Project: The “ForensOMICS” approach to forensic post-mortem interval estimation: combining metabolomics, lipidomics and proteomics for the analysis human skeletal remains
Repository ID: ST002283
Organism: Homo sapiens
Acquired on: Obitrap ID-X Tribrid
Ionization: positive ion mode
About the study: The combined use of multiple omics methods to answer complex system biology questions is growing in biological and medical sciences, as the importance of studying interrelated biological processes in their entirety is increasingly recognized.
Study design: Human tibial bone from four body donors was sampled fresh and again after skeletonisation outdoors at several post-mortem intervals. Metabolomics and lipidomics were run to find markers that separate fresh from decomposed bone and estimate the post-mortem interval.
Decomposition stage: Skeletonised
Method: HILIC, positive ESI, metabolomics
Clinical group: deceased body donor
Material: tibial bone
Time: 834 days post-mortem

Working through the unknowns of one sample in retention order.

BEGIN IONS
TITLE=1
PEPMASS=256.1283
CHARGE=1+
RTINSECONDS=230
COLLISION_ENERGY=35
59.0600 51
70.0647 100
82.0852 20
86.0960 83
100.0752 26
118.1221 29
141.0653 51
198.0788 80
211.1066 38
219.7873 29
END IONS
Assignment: Ion formula probably C11H18N3O4+.
Fragment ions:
59.0600 C2H7N2+
70.0647 C4H8N+
86.0960 C5H12N+
100.0752 C5H10NO+
141.0653 C6H9N2O2+
211.1066 C10H15N2O3+ (loss of CH3NO)

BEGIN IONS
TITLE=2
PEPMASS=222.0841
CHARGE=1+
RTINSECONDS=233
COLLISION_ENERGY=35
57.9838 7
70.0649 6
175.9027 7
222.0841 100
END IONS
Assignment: Ion formula C8H13N3NaO3+; adduct and structure open. Another ion of the same compound would help confirm this.

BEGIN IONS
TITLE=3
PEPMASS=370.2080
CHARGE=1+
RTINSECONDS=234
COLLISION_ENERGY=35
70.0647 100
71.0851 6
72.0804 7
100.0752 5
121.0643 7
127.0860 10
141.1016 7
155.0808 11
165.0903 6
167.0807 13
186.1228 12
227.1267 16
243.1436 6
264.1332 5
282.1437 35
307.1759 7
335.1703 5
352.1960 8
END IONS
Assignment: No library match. Formula: undetermined.

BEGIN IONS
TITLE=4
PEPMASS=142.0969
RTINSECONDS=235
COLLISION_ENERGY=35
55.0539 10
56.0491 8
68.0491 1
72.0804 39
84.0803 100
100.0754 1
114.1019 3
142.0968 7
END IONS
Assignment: Ion C6H12N3O+, likely [M+H]+ of C6H11N3O; structure open. The spectrum may be mixed.
Fragment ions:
55.0539 C4H7+ (loss of C2H5N3O)
56.0491 C3H6N+ (loss of C3H6N2O)
72.0804 C4H10N+ (loss of C2H2N2O)
84.0803 C5H10N+ (loss of CH2N2O)
142.0968 C6H12N3O+ (precursor)
Candidates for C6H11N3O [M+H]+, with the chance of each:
2-amino-4-propan-2-yl-1,4-dihydroimidazol-5-one, CC(C)C1N=C(N)NC1=O, p=0.04
2-amino-4-propyl-1,4-dihydroimidazol-5-one, CCCC1N=C(N)NC1=O, p=0.03
4-amino-5-ethyl-5-methyl-1H-imidazol-2-one, CCC1(C)NC(=O)N=C1N, p=0.03
2-amino-4-ethyl-4-methyl-1H-imidazol-5-one, CCC1(C)N=C(N)NC1=O, p=0.03
something else, p=0.87

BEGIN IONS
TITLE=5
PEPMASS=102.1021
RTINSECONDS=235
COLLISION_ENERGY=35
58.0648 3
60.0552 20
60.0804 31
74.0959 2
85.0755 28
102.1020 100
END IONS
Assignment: [M+H]+ of C4H11N3; best candidate, uncertain: 2-propylguanidine, CCCN=C(N)N. Class: Organonitrogen compounds.
Fragment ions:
58.0648 C3H8N+ (loss of CH4N2)
60.0804 C3H10N+ (loss of CH2N2)
85.0755 C4H9N2+ (loss of NH3)
102.1020 C4H12N3+ (precursor)
Candidates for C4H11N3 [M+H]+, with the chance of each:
2-propylguanidine, CCCN=C(N)N, p=0.53
something else, p=0.47

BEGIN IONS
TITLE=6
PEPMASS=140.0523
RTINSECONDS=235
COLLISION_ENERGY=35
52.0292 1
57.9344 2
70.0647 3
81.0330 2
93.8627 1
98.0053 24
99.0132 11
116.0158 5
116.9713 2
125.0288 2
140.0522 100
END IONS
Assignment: Ion formula probably C7H10NS+.
Fragment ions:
70.0647 C4H8N+ (loss of C3H2S)
98.0053 C4H4NS+ (loss of C3H6)
140.0522 C7H10NS+ (precursor)

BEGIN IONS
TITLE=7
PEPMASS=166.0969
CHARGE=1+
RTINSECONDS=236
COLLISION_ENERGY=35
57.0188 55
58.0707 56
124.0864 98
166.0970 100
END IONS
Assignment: Ion formula probably C8H12N3O+.

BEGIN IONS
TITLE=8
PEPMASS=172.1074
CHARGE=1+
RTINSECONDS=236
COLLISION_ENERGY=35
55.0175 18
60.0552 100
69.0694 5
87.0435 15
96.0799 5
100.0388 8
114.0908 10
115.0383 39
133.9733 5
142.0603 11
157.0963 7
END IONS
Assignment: Ion C7H14N3O2+, likely [M+H]+ of C7H13N3O2; structure open.
Fragment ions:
55.0175 C3H3O+
69.0694 C5H9+
87.0435 C4H7O2+ (loss of C3H7N3)
96.0799 C6H10N+ (loss of CH4N2O2)
100.0388 C4H6NO2+ (loss of C3H8N2)
114.0908 C6H12NO+ (loss of CH2N2O)
142.0603 C5H8N3O2+ (loss of C2H6)

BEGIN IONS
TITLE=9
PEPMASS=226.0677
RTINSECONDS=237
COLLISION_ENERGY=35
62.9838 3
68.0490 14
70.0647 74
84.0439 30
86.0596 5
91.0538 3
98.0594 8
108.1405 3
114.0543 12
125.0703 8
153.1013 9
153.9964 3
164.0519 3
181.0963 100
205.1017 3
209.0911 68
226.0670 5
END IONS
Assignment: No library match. Formula: undetermined. The spectrum may be mixed.

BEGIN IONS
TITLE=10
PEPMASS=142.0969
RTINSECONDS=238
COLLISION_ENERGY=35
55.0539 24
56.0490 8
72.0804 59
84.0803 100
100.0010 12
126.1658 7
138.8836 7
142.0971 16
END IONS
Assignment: Ion C6H12N3O+, likely [M+H]+ of C6H11N3O; structure open. The spectrum may be mixed.
Fragment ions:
55.0539 C4H7+ (loss of C2H5N3O)
56.0490 C3H6N+ (loss of C3H6N2O)
72.0804 C4H10N+ (loss of C2H2N2O)
84.0803 C5H10N+ (loss of CH2N2O)
142.0971 C6H12N3O+ (precursor)
Candidates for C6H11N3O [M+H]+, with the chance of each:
2-amino-4-propan-2-yl-1,4-dihydroimidazol-5-one, CC(C)C1N=C(N)NC1=O, p=0.04
2-amino-4-propyl-1,4-dihydroimidazol-5-one, CCCC1N=C(N)NC1=O, p=0.03
4-amino-5-ethyl-5-methyl-1H-imidazol-2-one, CCC1(C)NC(=O)N=C1N, p=0.03
2-amino-4-ethyl-4-methyl-1H-imidazol-5-one, CCC1(C)N=C(N)NC1=O, p=0.03
something else, p=0.87

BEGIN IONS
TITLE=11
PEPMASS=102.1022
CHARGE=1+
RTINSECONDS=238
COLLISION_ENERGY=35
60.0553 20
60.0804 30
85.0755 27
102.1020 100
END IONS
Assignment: [M+H]+ of C4H11N3; best candidate, uncertain: 2-propylguanidine, CCCN=C(N)N. Class: Organonitrogen compounds.
Fragment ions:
60.0804 C3H10N+ (loss of CH2N2)
85.0755 C4H9N2+ (loss of NH3)
102.1020 C4H12N3+ (precursor)
Candidates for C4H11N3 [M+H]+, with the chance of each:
2-propylguanidine, CCCN=C(N)N, p=0.53
something else, p=0.47

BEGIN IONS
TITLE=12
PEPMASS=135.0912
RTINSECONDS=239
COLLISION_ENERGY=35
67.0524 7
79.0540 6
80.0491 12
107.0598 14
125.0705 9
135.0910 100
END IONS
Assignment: Ion C8H11N2+, likely [M+H]+ of C8H10N2; structure open.
Fragment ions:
79.0540 C6H7+ (loss of C2H4N2)
80.0491 C5H6N+ (loss of C3H5N)
107.0598 C6H7N2+ (loss of C2H4)
135.0910 C8H11N2+ (precursor)
Candidates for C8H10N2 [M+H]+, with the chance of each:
5,6,7,8-tetrahydroquinoxaline, c1cnc2c(n1)CCCC2, p=0.41
2-Methyl-6,7-dihydro-5H-cyclopentapyrazine, Cc1cnc2c(n1)CCC2, p=0.13
1-azabicyclo[2.2.2]oct-2-ene-3-carbonitrile, N#CC1=CN2CCC1CC2, p=0.04
something else, p=0.42

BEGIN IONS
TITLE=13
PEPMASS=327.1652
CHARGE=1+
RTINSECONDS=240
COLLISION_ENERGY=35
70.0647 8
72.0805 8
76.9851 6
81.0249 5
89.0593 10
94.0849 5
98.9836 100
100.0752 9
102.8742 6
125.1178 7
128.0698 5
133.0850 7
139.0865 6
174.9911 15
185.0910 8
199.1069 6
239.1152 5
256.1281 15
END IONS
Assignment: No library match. Formula: undetermined.

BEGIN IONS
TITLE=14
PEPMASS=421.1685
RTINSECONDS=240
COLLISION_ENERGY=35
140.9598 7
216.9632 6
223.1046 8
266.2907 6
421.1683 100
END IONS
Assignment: Ion formula probably C17H26N4NaO7+. Another ion of the same compound would help confirm this.

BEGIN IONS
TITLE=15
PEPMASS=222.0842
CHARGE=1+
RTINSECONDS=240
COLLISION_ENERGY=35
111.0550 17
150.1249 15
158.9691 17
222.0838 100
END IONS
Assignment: Ion formula C8H13N3NaO3+; adduct and structure open. Another ion of the same compound would help confirm this.

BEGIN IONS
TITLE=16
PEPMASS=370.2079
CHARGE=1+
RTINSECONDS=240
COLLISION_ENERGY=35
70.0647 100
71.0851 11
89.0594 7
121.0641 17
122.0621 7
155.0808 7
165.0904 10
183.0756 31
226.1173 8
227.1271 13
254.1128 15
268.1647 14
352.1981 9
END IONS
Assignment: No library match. Formula: undetermined.

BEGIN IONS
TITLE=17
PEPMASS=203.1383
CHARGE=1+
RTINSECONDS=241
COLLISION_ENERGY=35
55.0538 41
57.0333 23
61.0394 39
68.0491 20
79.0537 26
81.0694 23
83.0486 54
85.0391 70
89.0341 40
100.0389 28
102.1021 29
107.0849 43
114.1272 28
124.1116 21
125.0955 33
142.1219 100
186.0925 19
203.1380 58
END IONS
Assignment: Ion C9H19N2O3+, likely [M+H]+ of C9H18N2O3; structure open.
Fragment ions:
55.0538 C4H7+
57.0333 C3H5O+
68.0491 C4H6N+
79.0537 C6H7+
81.0694 C6H9+
83.0486 C5H7O+
85.0391 C3H5N2O+
89.0341 C2H5N2O2+
100.0389 C4H6NO2+
107.0849 C8H11+ (loss of CH8N2O3)
114.1272 C7H16N+ (loss of C2H3NO3)
124.1116 C8H14N+ (loss of CH5NO3)
125.0955 C8H13O+ (loss of CH6N2O2)
142.1219 C8H16NO+ (loss of CH3NO2)
203.1380 C9H19N2O3+ (precursor)

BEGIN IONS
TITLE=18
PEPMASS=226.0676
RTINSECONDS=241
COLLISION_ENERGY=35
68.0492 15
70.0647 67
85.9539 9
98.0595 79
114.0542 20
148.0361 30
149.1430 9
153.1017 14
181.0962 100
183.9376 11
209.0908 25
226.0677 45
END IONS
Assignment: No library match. Formula: undetermined. The spectrum may be mixed.

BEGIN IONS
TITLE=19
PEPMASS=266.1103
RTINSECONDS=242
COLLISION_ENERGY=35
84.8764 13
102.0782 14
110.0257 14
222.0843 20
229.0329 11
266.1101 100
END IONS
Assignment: Ion formula probably C10H17N3NaO4+. Another ion of the same compound would help confirm this.

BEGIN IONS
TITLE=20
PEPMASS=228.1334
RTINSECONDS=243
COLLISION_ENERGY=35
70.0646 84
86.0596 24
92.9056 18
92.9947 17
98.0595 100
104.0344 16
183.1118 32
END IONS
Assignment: Ion formula probably C10H18N3O3+. Class: Carboxylic acids and derivatives.
Fragment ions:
70.0646 C4H8N+
86.0596 C4H8NO+
98.0595 C5H8NO+
104.0344 C3H6NO3+
183.1118 C9H15N2O2+ (loss of CH3NO)
Candidates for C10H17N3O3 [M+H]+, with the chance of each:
NC(=O)CCCNC(=O)C1CCCN1C=O (in silico), p=0.11
something else, p=0.89

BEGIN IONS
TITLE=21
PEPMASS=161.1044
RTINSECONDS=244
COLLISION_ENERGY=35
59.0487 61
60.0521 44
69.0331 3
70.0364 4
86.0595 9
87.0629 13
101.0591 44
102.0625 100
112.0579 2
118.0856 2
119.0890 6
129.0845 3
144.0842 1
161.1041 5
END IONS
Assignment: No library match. Formula: undetermined. The spectrum may be mixed.

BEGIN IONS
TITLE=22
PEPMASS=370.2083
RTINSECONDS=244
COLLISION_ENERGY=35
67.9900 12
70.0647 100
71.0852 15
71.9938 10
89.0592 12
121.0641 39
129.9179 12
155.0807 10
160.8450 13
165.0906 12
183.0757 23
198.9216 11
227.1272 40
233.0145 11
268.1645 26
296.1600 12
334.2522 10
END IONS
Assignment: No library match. Formula: undetermined. The spectrum may be mixed.

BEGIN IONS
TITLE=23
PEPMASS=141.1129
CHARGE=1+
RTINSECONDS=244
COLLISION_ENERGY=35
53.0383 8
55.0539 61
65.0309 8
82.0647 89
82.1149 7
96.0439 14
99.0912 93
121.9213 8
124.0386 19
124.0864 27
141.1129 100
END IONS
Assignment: [M+H]+ of C6H12N4; best candidate, uncertain: 2-(4-cyanobutyl)guanidine, N#CCCCCN=C(N)N.
Fragment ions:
53.0383 C4H5+ (loss of C2H8N4)
55.0539 C4H7+ (loss of C2H6N4)
82.0647 C5H8N+ (loss of CH5N3)
99.0912 C5H11N2+ (loss of CH2N2)
124.0864 C6H10N3+ (loss of NH3)
141.1129 C6H13N4+ (precursor)
Candidates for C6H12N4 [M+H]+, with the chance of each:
2-(4-cyanobutyl)guanidine, N#CCCCCN=C(N)N, p=0.66
something else, p=0.34

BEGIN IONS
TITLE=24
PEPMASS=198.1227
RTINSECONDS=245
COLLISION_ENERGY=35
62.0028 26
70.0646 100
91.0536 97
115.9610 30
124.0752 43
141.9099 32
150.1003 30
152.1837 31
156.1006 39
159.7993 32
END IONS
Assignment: Ion formula probably C9H16N3O2+. The spectrum may be mixed.
Fragment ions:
62.0028 C4N+
70.0646 C4H8N+
91.0536 C7H7+
124.0752 C7H10NO+ (loss of C2H6N2O)
156.1006 C8H14NO2+ (loss of CH2N2)

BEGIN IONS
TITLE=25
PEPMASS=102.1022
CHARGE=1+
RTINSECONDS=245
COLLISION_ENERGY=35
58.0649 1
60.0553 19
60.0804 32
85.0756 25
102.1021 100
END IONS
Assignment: [M+H]+ of C4H11N3; best candidate, uncertain: 2-propylguanidine, CCCN=C(N)N. Class: Organonitrogen compounds.
Fragment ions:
60.0804 C3H10N+ (loss of CH2N2)
85.0756 C4H9N2+ (loss of NH3)
102.1021 C4H12N3+ (precursor)
Candidates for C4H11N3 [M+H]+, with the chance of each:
2-propylguanidine, CCCN=C(N)N, p=0.53
something else, p=0.47
